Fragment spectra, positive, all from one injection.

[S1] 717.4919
**Dominant [20-100%]** 95.0861 [C7H11+] 99.0809 [C6H11O+] 107.0856 [C8H11+] 109.1015 [C8H13+] 121.1015 [C9H13+] 123.1169 [C9H15+] 135.1169 [C10H15+] 137.0959 [C9H13O+] 137.1324 [C10H17+] 147.1167 [C11H15+] 151.1116 [C10H15O+] 153.1273 [C10H17O+] 155.1063 [C9H15O2+] 161.1322 [C12H17+] 163.1117 [C11H15O+] 165.1274 [C11H17O+] 167.1066 [C10H15O2+] 171.1020 [C9H15O3+] 179.1428 [C12H19O+] 183.1379 [C11H19O2+] 189.1267 207.1378 [C13H19O2+] 215.1427 [C15H19O+] 225.1479 235.1690 [C15H23O2+] 287.2000 [C19H27O2+] 357.2421 [C23H33O3+] 401.3054 [C26H41O3+] 457.3300 475.3407
**Intermediate [5-20%]** 119.0856 [C9H11+] 135.0806 [C9H11O+] 149.0959 [C10H13O+] 149.1322 [C11H17+] 191.1428 [C13H19O+] 245.1528
Interpretation: [M+H-H2O]+ of C42H70O10; a weak lead is 17-Epi-deoxy(O-8)-salinomycin, CCC(C(=O)O)C1CCC(C)C(C(C)C(O)C(C)C(=O)C(CC)C2OC3(C=CCC4(CCC(C)(C5CCC(O)(CC)C(C)O5)O4)O3)C(C)CC2C)O1 or something close to it. Class: Prenol lipids. Retention 449 s.
Candidates, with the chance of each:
  17-Epi-deoxy(O-8)-salinomycin, CCC(C(=O)O)C1CCC(C)C(C(C)C(O)C(C)C(=O)C(CC)C2OC3(C=CCC4(CCC(C)(C5CCC(O)(CC)C(C)O5)O4)O3)C(C)CC2C)O1 as [M+H-H2O]+, p=0.35
  CCC(C(=O)O)C1CCC(C)C(C(C)C(O)C(C)C(=O)C(CC)C2OC3(CCC(O)C4(CCC(C)(C5CCC(O)(CC)C(C)O5)O4)O3)C(C)CC2C)O1 as [M+H-2H2O]+, p=0.12
  CCC(CC(C)C(O)C(C)C1OC(C(CC)C(=O)O)CCC1C)C1OC2(C=CC(=O)C3(CCC(C)(C4CCC(O)(CC)C(C)O4)O3)O2)C(C)CC1C as [M+H-H2O]+, p=0.05
  CCC1CCC(C2(C)CCC3(O2)OC2(CCC3=O)OC(C(CC)C(=O)C(C)C(O)C(C)C3OC(C(CC)C(=O)O)CCC3C)C(C)CC2C)OC1C as [M+H-H2O]+, p=0.04
  other, p=0.44

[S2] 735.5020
**Dominant [20-100%]** 95.0857 [C7H11+] 109.1014 [C8H13+] 121.1012 [C9H13+] 137.0962 [C9H13O+] 139.1115 [C9H15O+] 149.1322 [C11H17+] 151.1114 [C10H15O+] 153.0909 [C9H13O2+] 153.1273 [C10H17O+] 155.1062 [C9H15O2+] 161.1319 [C12H17+] 163.1112 [C11H15O+] 165.1274 [C11H17O+] 167.1067 [C10H15O2+] 167.1422 169.1226 [C10H17O2+] 171.1019 [C9H15O3+] 179.1429 [C12H19O+] 183.1380 [C11H19O2+] 185.1168 [C10H17O3+] 189.1274 [C13H17O+] 207.1377 [C13H19O2+] 209.1538 [C13H21O2+] 217.1588 [C15H21O+] 225.1480 235.1687 245.1533 [C16H21O2+] 249.1847 [C16H25O2+] 263.1629 281.1746 [C16H25O4+]
**Intermediate [5-20%]** 107.0857 [C8H11+] 135.1168 [C10H15+] 149.0959 [C10H13O+] 191.1428 [C13H19O+] 231.1742 [C16H23O+] 357.2424 [C23H33O3+]
Interpretation: Ion C42H71O10+, likely [M+H]+ of C42H70O10; structure open. Retention 450 s.
Candidates, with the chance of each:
  17-Epi-deoxy(O-8)-salinomycin, CCC(C(=O)O)C1CCC(C)C(C(C)C(O)C(C)C(=O)C(CC)C2OC3(C=CCC4(CCC(C)(C5CCC(O)(CC)C(C)O5)O4)O3)C(C)CC2C)O1 as [M+H]+, p=0.23
  CCC(C(=O)O)C1CCC(C)C(C(C)C(O)C(C)C(=O)C(CC)C2OC3(CCC(O)C4(CCC(C)(C5CCC(O)(CC)C(C)O5)O4)O3)C(C)CC2C)O1 as [M+H-H2O]+, p=0.10
  CCC1CCC(C2(C)CCC3(O2)OC2(CCC3=O)OC(C(CC)C(=O)C(C)C(O)C(C)C3OC(C(CC)C(=O)O)CCC3C)C(C)CC2C)OC1C as [M+H]+, p=0.05
  CCC(C(=O)O)C1CCC(C)C(C(C)CC(C)C(=O)C(CC)C2OC3(OC4(C=CC3O)CCC(C)(C3CCC(O)(CC)C(C)O3)O4)C(C)CC2C)O1 as [M+H]+, p=0.04
  CCC(CC(C)C(O)C(C)C1OC(C(CC)C(=O)O)CCC1C)C1OC2(C=CC(=O)C3(CCC(C)(C4CCC(O)(CC)C(C)O4)O3)O2)C(C)CC1C as [M+H]+, p=0.03
  other, p=0.55

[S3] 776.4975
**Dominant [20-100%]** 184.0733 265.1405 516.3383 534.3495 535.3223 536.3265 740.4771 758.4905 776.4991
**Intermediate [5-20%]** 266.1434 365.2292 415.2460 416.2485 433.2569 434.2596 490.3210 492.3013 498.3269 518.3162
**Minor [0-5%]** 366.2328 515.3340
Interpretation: Neutral losses: H2O to 758.4905, 2 H2O to 740.4771. Retention 450 s.

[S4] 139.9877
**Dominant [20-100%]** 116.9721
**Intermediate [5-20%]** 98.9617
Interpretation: Reads as inorganic or metal-containing ion. Retention 451 s.

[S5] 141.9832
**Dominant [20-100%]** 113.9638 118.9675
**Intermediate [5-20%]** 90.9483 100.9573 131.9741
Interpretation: Reads as inorganic or metal-containing ion. Retention 452 s.

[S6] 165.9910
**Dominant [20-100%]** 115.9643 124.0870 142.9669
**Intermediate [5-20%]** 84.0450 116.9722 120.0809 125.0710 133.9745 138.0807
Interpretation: No annotation. Retention 452 s.

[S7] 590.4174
**Dominant [20-100%]** 81.0704 [C6H9+] 83.0861 [C6H11+] 95.0859 [C7H11+] 97.1016 [C7H13+] 109.1014 [C8H13+] 119.0856 [C9H11+] 121.1013 [C9H13+] 129.0546 [C6H9O3+] 133.1011 [C10H13+] 343.3356 [C25H43+] 357.3511 [C26H45+] 435.3828 [C28H51O3+] 449.3985 [C29H53O3+]
**Intermediate [5-20%]** 85.1018 [C6H13+] 91.0547 [C7H7+] 93.0703 [C7H9+] 97.0651 [C6H9O+] 105.0701 [C8H9+] 107.0858 [C8H11+] 111.1170 [C8H15+] 123.1168 [C9H15+] 135.1167 [C10H15+] 137.0961 [C9H13O+] 137.1323 [C10H17+] 147.1167 [C11H15+] 149.1324 [C11H17+] 156.0419 [C3H11NO4P+] 161.1323 [C12H17+] 175.1479 [C13H19+] 361.3457 [C25H45O+] 375.3619 [C26H47O+] 418.4034 447.3459
Interpretation: Best ion formula, uncertain: C31H61NO7P+. Class: Glycerophospholipids. Retention 452 s.

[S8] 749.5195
**Dominant [20-100%]** 95.0861 [C7H11+] 109.1016 [C8H13+] 121.1013 [C9H13+] 123.1168 [C9H15+] 137.0962 [C9H13O+] 147.1165 [C11H15+] 149.1327 [C11H17+] 151.1116 [C10H15O+] 153.0910 [C9H13O2+] 153.1277 [C10H17O+] 155.1069 [C9H15O2+] 161.1327 [C12H17+] 163.1120 [C11H15O+] 165.1271 [C11H17O+] 167.1066 [C10H15O2+] 167.1426 [C11H19O+] 169.1221 [C10H17O2+] 171.1022 [C9H15O3+] 177.1272 [C12H17O+] 179.1429 [C12H19O+] 181.1226 [C11H17O2+] 181.1588 [C12H21O+] 183.1375 [C11H19O2+] 185.1172 [C10H17O3+] 207.1379 [C13H19O2+] 209.1537 [C13H21O2+] 217.1583 [C15H21O+] 221.1536 [C14H21O2+] 223.1691 [C14H23O2+] 225.1484 [C13H21O3+] 231.1738 [C16H23O+] 235.1693 [C15H23O2+] 239.1629 245.1537 [C16H21O2+] 249.1848 [C16H25O2+] 263.1636 [C16H23O3+]
Interpretation: [M+H]+ of C43H72O10; a weak lead is CCC(C(C)=O)C1CCC(C)C(C(C)C(O)C(C)C(=O)C(CC)C2OC3(C=CC(O)C4(CCC(C)(C5CCC(O)(CC)C(C)O5)O4)O3)C(C)CC2C)O1 or something close to it. Retention 453 s.
Candidates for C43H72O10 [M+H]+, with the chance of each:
  CCC(C(=O)O)C1OC(C(C)C(O)C(C)C(=O)C(CC)C2OC3(C=CCC4(CCC(C)(C5CCC(O)(CC)C(C)O5)O4)O3)C(C)CC2C)C(C)CC1C, p=0.11
  CCC(C(C)=O)C1CCC(C)C(C(C)C(O)C(C)C(=O)C(CC)C2OC3(C=CC(O)C4(CCC(C)(C5CCC(O)(CC)C(C)O5)O4)O3)C(C)CC2C)O1, p=0.04
  other, p=0.85

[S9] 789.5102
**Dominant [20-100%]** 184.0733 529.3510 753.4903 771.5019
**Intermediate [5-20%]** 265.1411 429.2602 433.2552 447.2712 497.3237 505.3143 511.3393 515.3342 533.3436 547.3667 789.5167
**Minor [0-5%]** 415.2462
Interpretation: Neutral losses: H2O to 771.5019, 2 H2O to 753.4903. Retention 454 s.

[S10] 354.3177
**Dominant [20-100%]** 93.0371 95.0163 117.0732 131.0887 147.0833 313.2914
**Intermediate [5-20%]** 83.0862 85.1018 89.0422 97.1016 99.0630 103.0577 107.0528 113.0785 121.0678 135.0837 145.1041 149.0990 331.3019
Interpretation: Fragments with one fitting formula: 97.1016 C7H13+, 85.1018 C6H13+, 83.0862 C6H11+. Retention 454 s.

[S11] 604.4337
**Dominant [20-100%]** 81.0703 [C6H9+] 83.0859 [C6H11+] 95.0859 [C7H11+] 97.1015 [C7H13+] 109.1017 [C8H13+] 119.0855 [C9H11+] 121.1011 [C9H13+] 129.0547 [C6H9O3+] 133.1011 [C10H13+] 357.3513 [C26H45+] 449.3972
**Intermediate [5-20%]** 85.1017 [C6H13+] 91.0547 [C7H7+] 93.0705 [C7H9+] 97.0651 [C6H9O+] 107.0858 [C8H11+] 111.1171 [C8H15+] 123.1170 [C9H15+] 135.1166 [C10H15+] 147.1168 [C11H15+] 156.0421 [C3H11NO4P+] 161.1326 [C12H17+] 371.3661 375.3624 [C26H47O+] 463.4132
**Minor [0-5%]** 105.0704 [C8H9+] 175.1481 [C13H19+]
Interpretation: Ion C32H63NO7P+, likely [M+H]+ of C32H62NO7P; structure open. Class: Glycerophospholipids. Retention 454 s.

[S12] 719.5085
**Dominant [20-100%]** 95.0860 [C7H11+] 105.0702 [C8H9+] 107.0858 [C8H11+] 109.1014 [C8H13+] 111.0808 [C7H11O+] 119.0857 [C9H11+] 121.1013 [C9H13+] 123.1169 [C9H15+] 125.0960 [C8H13O+] 133.1012 [C10H13+] 135.1167 [C10H15+] 137.0961 [C9H13O+] 137.1325 [C10H17+] 139.0753 [C8H11O2+] 147.1168 [C11H15+] 149.0961 [C10H13O+] 151.1118 [C10H15O+] 155.1068 [C9H15O2+] 161.1324 [C12H17+] 163.1116 [C11H15O+] 165.1273 [C11H17O+] 167.1065 [C10H15O2+] 171.1014 [C9H15O3+] 179.1430 [C12H19O+] 183.1380 [C11H19O2+] 189.1275 [C13H17O+] 189.1637 [C14H21+] 207.1378 [C13H19O2+] 217.1585 [C15H21O+] 225.1479 235.1691 [C15H23O2+] 237.1846 [C15H25O2+] 255.1741 [C18H23O+] 341.2467 359.2574 [C23H35O3+] 441.3367 [C29H45O3+]
Interpretation: The ion is C42H71O9+. Class: Prenol lipids. Retention 455 s.
Candidates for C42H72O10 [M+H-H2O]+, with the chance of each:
  CCC(C(=O)O)C1CCC(C)C(C(C)C(O)C(C)C(=O)C(CC)C2OC3(CCCC4(CCC(C)(C5CCC(O)(CC)C(C)O5)O4)O3)C(C)CC2C)O1, p=0.30
  CCC(C=O)C1CCC(C)C(C(C)C(O)C(C)C(=O)C(CC)C2OC3(CCC(O)C4(CCC(C)(C5CCC(O)(CC)C(C)O5)O4)O3)C(C)CC2C)O1, p=0.09
  other, p=0.61

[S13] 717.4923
**Dominant [20-100%]** 81.0704 [C6H9+] 95.0860 [C7H11+] 99.0811 [C6H11O+] 107.0860 [C8H11+] 109.1014 [C8H13+] 121.1013 [C9H13+] 123.1169 [C9H15+] 135.0806 [C9H11O+] 135.1172 [C10H15+] 137.0960 [C9H13O+] 137.1324 [C10H17+] 139.0755 [C8H11O2+] 147.1167 [C11H15+] 149.0959 [C10H13O+] 151.1114 [C10H15O+] 155.1066 [C9H15O2+] 161.1321 [C12H17+] 163.1117 [C11H15O+] 165.1273 [C11H17O+] 167.1067 [C10H15O2+] 171.1017 [C9H15O3+] 179.1427 [C12H19O+] 183.1379 [C11H19O2+] 189.1277 [C13H17O+] 191.1423 193.1222 [C12H17O2+] 207.1377 [C13H19O2+] 209.1536 [C13H21O2+] 217.1585 [C15H21O+] 225.1482 [C13H21O3+] 235.1684 287.1976 357.2412 457.3306 [C29H45O4+] 475.3406 717.4902 [C42H69O9+ (precursor)]
Interpretation: [M+H-H2O]+ of C42H70O10; a weak lead is 17-Epi-deoxy(O-8)-salinomycin, CCC(C(=O)O)C1CCC(C)C(C(C)C(O)C(C)C(=O)C(CC)C2OC3(C=CCC4(CCC(C)(C5CCC(O)(CC)C(C)O5)O4)O3)C(C)CC2C)O1 or something close to it. Retention 455 s.
Candidates, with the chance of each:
  17-Epi-deoxy(O-8)-salinomycin, CCC(C(=O)O)C1CCC(C)C(C(C)C(O)C(C)C(=O)C(CC)C2OC3(C=CCC4(CCC(C)(C5CCC(O)(CC)C(C)O5)O4)O3)C(C)CC2C)O1 as [M+H-H2O]+, p=0.35
  CCC(C(=O)O)C1CCC(C)C(C(C)C(O)C(C)C(=O)C(CC)C2OC3(CCC(O)C4(CCC(C)(C5CCC(O)(CC)C(C)O5)O4)O3)C(C)CC2C)O1 as [M+H-2H2O]+, p=0.12
  CCC(CC(C)C(O)C(C)C1OC(C(CC)C(=O)O)CCC1C)C1OC2(C=CC(=O)C3(CCC(C)(C4CCC(O)(CC)C(C)O4)O3)O2)C(C)CC1C as [M+H-H2O]+, p=0.05
  CCC1CCC(C2(C)CCC3(O2)OC2(CCC3=O)OC(C(CC)C(=O)C(C)C(O)C(C)C3OC(C(CC)C(=O)O)CCC3C)C(C)CC2C)OC1C as [M+H-H2O]+, p=0.04
  other, p=0.44

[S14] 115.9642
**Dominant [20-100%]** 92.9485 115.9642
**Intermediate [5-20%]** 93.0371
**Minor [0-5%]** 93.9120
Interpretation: Reads as inorganic or metal-containing ion. Retention 457 s.

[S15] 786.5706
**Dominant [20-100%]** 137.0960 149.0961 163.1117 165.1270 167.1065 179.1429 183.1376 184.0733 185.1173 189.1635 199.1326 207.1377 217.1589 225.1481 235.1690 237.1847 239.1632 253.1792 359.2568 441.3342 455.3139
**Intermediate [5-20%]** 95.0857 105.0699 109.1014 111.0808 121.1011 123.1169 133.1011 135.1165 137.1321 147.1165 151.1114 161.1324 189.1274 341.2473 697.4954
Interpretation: Fragments with one fitting formula: 161.1324 C12H17+, 147.1165 C11H15+, 137.1321 C10H17+, 135.1165 C10H15+, 133.1011 C10H13+, 123.1169 C9H15+, 121.1011 C9H13+, 111.0808 C7H11O+, 109.1014 C8H13+, 105.0699 C8H9+, 95.0857 C7H11+. Retention 457 s.

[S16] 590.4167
**Dominant [20-100%]** 81.0704 [C6H9+] 83.0861 [C6H11+] 95.0859 [C7H11+] 97.1016 [C7H13+] 109.1015 [C8H13+] 121.1014 [C9H13+] 129.0547 [C6H9O3+] 133.1012 [C10H13+] 357.3512 [C26H45+] 449.3987 [C29H53O3+]
**Intermediate [5-20%]** 85.1016 [C6H13+] 91.0547 [C7H7+] 93.0703 [C7H9+] 97.0652 [C6H9O+] 105.0702 [C8H9+] 107.0858 [C8H11+] 111.1169 [C8H15+] 119.0857 [C9H11+] 123.1170 [C9H15+] 135.1168 [C10H15+] 137.0960 [C9H13O+] 147.1168 [C11H15+] 149.1323 [C11H17+] 161.1323 [C12H17+] 175.1480 [C13H19+] 343.3361 [C25H43+] 375.3619 [C26H47O+] 418.4033 435.3832 [C28H51O3+] 447.3493 [C28H47O4+]
**Minor [0-5%]** 125.1324 [C9H17+] 137.1323 [C10H17+]
Interpretation: Best ion formula, uncertain: C31H61NO7P+. Class: Glycerophospholipids. Retention 458 s.

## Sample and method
Organism: Streptomyces albus
Acquired on: Q Exactive
Preparation in this study: Grown on ISP2 agar for 6 days; extracted with butanol or methanol; analysed on a Q Exactive.
Time: 6 days
Medium: ISP2 agar
Strain: ATCC 21838
Title: Streptomyces albus ATCC 21838
MassIVE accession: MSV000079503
